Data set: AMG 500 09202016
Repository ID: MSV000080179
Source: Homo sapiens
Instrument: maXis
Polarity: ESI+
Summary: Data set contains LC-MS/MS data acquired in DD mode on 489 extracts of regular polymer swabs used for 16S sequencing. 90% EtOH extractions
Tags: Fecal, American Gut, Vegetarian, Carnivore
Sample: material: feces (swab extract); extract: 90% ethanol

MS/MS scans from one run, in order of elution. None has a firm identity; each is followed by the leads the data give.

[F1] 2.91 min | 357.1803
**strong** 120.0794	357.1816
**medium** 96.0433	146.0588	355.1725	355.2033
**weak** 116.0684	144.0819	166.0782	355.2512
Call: Small ions: 120.0794 C8H10N+. Possible markers: 120.0794 (phenylalanine immonium).

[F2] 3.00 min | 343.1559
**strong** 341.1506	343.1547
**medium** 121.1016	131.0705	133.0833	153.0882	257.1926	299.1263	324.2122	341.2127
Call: Not annotated.

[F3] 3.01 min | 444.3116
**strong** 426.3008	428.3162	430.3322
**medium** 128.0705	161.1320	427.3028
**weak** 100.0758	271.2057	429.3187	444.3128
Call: Best ion formula, uncertain: C27H42NO4+.

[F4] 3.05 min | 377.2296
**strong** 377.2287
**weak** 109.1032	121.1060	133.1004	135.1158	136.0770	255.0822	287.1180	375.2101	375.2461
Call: Best ion formula, uncertain: C20H34NaO5+.

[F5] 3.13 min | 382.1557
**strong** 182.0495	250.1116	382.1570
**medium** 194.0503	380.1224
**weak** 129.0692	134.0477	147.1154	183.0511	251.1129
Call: Losses from the precursor: C5H8O4 to 250.1116. Small ions: 147.1154 C11H15+, 129.0692 C10H9+.

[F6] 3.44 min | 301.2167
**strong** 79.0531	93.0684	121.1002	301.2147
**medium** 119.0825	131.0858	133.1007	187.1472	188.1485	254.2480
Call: Best ion formula, uncertain: C20H29O2+.

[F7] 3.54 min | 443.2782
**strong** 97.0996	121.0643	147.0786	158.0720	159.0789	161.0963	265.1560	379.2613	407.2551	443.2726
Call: Losses from the precursor: 2 H2O to 407.2551, CH2O2 + H2O to 379.2613. Small ions: 121.0643 C8H9O+.

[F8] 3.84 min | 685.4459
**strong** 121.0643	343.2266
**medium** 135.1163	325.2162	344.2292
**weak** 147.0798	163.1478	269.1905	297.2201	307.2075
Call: Best ion formula, uncertain: C44H61O6+. This ion alone may not settle the call.

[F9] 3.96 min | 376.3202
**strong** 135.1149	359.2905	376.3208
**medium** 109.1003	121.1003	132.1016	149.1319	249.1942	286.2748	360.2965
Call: The ion is C24H42NO2+.

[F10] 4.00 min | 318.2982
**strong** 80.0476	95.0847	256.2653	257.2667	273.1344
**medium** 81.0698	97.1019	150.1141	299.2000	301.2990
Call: Small ions: 95.0847 C7H11+, 81.0698 C6H9+.

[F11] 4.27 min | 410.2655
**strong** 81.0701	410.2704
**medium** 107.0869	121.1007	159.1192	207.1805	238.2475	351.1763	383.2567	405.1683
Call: Small ions: 121.1007 C9H13+, 81.0701 C6H9+.

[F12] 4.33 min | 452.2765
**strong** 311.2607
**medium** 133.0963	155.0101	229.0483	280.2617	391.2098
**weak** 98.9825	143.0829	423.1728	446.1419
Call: Peaks explained: 280.2617 C18H34NO+, 155.0101 C3H8O5P+. The ion is C21H43NO7P+.

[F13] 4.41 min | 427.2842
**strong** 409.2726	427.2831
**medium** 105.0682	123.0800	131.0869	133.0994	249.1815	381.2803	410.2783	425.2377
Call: Losses from the precursor: H2O to 409.2726. Assigned ions: 409.2726 C27H37O3+, 133.0994 C10H13+, 123.0800 C8H11O+. Best ion formula, uncertain: C27H39O4+.

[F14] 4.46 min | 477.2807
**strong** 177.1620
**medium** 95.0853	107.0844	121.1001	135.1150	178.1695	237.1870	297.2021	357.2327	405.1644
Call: Small ions: 121.1001 C9H13+, 107.0844 C8H11+, 95.0853 C7H11+.

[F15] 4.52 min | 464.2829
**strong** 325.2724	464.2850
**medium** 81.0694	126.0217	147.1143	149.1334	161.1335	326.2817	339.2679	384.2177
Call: Small ions: 81.0694 C6H9+.
